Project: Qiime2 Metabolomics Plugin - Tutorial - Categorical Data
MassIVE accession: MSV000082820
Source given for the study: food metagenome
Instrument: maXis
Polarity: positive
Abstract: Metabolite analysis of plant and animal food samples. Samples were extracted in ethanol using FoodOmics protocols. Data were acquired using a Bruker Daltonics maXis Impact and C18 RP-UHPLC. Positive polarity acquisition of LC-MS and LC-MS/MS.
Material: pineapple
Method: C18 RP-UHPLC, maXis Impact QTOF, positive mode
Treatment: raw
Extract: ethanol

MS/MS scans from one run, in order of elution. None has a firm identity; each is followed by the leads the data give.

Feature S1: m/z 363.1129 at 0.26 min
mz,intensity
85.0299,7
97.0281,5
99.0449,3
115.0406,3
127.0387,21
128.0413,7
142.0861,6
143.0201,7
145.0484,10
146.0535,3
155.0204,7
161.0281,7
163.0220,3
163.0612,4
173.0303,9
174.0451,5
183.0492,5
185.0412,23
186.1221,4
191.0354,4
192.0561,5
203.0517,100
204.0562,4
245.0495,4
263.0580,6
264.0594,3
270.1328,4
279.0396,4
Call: Small ions: 142.0861 C7H12NO2+, 127.0387 C6H7O3+. No formula scored well. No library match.

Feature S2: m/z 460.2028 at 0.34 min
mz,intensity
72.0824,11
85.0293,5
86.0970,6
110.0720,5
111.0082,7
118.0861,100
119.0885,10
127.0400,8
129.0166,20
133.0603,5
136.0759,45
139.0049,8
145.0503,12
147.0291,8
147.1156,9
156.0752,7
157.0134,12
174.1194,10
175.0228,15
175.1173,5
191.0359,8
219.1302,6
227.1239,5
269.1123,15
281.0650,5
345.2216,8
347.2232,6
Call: Small ions: 157.0134 C6H5O5+, 147.0291 C5H7O5+, 136.0759 C8H10NO+, 118.0861 C5H12NO2+, 111.0082 C5H3O3+. No formula scored well. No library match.

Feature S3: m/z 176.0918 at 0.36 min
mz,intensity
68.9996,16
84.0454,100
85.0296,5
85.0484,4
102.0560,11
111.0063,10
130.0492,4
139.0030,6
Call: Best ion formula, uncertain: C7H14NO4+. This spectrum alone may not be enough to confirm it.
Possible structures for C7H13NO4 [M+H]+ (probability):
- Poly(gamma-ethyl L-glutamate), CCOC(=O)CCC(N)C(=O)O, p=0.29
- not listed, p=0.71

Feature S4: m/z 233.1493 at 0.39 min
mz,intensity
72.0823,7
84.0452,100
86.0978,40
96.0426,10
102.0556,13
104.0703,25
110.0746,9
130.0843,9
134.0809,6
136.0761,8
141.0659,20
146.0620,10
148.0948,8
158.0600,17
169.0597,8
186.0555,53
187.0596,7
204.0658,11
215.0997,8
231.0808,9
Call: Best ion formula, uncertain: C10H21N2O4+. This spectrum alone may not be enough to confirm it.

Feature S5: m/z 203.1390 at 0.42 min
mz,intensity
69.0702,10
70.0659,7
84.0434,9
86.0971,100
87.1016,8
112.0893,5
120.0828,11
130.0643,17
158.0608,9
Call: Best ion formula, uncertain: C9H19N2O3+. Another ion of the same compound would help confirm this.

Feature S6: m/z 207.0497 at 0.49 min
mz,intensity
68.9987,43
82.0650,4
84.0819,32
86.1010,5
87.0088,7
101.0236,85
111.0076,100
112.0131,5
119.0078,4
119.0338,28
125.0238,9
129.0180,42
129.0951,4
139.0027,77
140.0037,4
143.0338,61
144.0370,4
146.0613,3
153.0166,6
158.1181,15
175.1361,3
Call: Mass differences fit CH2O2 + H2O to 143.0338. Small ions: 101.0236 C4H5O3+. No formula scored well. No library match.

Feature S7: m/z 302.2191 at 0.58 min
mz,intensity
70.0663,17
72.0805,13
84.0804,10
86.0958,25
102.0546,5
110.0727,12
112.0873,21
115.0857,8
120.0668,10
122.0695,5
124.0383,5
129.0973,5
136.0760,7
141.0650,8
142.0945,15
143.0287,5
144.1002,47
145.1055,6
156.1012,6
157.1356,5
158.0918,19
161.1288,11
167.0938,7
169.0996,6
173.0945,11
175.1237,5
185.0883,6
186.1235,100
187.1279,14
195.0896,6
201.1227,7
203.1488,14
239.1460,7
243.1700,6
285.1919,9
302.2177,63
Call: Best ion formula, uncertain: C13H28N5O3+. Likely class: Carboxylic acids and derivatives.

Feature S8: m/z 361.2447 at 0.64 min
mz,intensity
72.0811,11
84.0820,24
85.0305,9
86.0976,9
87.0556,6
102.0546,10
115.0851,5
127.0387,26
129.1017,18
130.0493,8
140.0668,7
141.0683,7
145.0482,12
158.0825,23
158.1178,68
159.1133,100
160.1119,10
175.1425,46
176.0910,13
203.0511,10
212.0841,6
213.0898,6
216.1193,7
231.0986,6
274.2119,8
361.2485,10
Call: C16H33N4O5+; most likely C16H32N4O5 as [M+H]+. No structure assigned.

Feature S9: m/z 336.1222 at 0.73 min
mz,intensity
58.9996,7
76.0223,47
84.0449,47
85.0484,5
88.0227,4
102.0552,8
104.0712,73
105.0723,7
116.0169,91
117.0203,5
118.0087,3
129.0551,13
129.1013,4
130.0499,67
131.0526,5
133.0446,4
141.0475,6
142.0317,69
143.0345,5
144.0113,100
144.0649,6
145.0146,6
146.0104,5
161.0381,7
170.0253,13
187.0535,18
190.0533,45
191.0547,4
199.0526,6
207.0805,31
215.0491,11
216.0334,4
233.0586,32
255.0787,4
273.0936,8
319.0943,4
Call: Mass differences fit C5H7NO3 to 207.0805. Assigned ions: 144.0113 C5H6NO2S+, 116.0169 C4H6NOS+, 104.0712 C4H10NO2+. [M+H]+ of C12H21N3O6S; probably Glutathione ethyl ester, CCOC(=O)CNC(=O)C(CS)NC(=O)CCC(N)C(=O)O or a near isomer.
Possible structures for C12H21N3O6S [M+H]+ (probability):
- Glutathione ethyl ester, CCOC(=O)CNC(=O)C(CS)NC(=O)CCC(N)C(=O)O, p=0.78
- not listed, p=0.22

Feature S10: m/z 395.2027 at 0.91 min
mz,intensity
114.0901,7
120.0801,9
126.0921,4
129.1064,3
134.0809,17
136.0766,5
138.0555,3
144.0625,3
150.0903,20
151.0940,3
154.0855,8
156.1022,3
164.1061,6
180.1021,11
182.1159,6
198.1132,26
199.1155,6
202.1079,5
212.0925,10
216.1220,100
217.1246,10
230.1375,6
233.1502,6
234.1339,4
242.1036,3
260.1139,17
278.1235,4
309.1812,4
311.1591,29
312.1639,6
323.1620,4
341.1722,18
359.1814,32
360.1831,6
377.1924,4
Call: Mass differences fit 2 H2O to 359.1814, 3 H2O to 341.1722. Best ion formula, uncertain: C16H31N2O9+.

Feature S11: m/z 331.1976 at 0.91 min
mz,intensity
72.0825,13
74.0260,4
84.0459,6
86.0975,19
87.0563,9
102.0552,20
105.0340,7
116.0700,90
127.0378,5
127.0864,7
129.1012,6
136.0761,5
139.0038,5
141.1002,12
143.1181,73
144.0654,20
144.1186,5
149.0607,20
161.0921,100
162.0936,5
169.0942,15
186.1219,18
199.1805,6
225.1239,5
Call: Assigned ions: 161.0921 C6H13N2O3+, 116.0700 C5H10NO2+. Best ion formula, uncertain: C14H27N4O5+.

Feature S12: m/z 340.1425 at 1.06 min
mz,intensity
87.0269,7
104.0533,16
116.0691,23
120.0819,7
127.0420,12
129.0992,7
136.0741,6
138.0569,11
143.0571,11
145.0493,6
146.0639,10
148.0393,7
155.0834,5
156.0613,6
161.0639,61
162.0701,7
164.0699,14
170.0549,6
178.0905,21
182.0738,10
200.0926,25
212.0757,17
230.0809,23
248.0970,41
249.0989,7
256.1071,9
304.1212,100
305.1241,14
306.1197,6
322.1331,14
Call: Mass differences fit H2O to 322.1331, 2 H2O to 304.1212, C6H10O5 to 178.0905. No formula scored well. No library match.

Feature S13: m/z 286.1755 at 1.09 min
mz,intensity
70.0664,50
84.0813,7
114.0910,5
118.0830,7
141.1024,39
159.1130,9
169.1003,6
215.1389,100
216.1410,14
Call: [M+H]+ of C13H23N3O4; a weak lead is Ala-Pro-Val, CC(N)C(=O)N1CCCC1C(=O)NC(C(=O)O)C(C)C or something close to it.
Possible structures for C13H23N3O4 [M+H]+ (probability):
- Ala-Pro-Val, CC(N)C(=O)N1CCCC1C(=O)NC(C(=O)O)C(C)C, p=0.63
- not listed, p=0.37

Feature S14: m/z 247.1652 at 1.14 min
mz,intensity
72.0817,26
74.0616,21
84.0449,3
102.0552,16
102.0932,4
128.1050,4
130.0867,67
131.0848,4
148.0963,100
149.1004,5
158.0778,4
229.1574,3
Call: Peaks explained: 148.0963 C6H14NO3+, 130.0867 C6H12NO2+. [M+H]+ of C11H22N2O4; probably CCOC(=O)C(NC(=O)C(N)C(C)C)C(C)O or a near isomer. Likely class: Carboxylic acids and derivatives.
Possible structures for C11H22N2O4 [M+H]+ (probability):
- CCOC(=O)C(NC(=O)C(N)C(C)C)C(C)O, p=0.71
- not listed, p=0.29

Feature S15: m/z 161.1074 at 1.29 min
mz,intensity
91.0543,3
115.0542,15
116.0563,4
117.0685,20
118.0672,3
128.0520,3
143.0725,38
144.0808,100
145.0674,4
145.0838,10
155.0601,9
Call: Mass differences fit NH3 to 144.0808. Likely Tryptamine, NCCc1c[nH]c2ccccc12 (C10H12N2, [M+H]+). Likely class: Indoles and derivatives.
Possible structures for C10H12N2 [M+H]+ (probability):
- Tryptamine, NCCc1c[nH]c2ccccc12, p=0.83
- not listed, p=0.17
